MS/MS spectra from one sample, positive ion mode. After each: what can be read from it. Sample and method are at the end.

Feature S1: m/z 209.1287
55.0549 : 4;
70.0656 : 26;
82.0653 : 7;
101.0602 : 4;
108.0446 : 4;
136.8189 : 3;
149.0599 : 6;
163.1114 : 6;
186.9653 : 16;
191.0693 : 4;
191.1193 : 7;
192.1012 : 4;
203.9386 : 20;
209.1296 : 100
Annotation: Tentative composition C11H17N2O2+. RT = 1.7 min

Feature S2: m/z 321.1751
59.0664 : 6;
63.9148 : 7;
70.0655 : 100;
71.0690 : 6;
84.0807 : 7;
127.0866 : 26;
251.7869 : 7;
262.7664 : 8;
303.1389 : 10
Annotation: Low-mass fragments fit 127.0866 C6H11N2O+, 84.0807 C5H10N+, 70.0655 C4H8N+. Possible markers: 70.0655 (proline immonium). RT = 1.6 min

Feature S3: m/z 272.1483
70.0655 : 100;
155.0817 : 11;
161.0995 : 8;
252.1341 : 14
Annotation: Low-mass fragments fit 70.0655 C4H8N+. Possible markers: 70.0655 (proline immonium). RT = 0.9 min

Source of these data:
Organism: Homo sapiens
Acquired on: Q Exactive
Material: saliva
Time: 16:00 h
Extract: 80% methanol
Data set: SEED - Saliva Dataset
Keywords: saliva, human, SEED
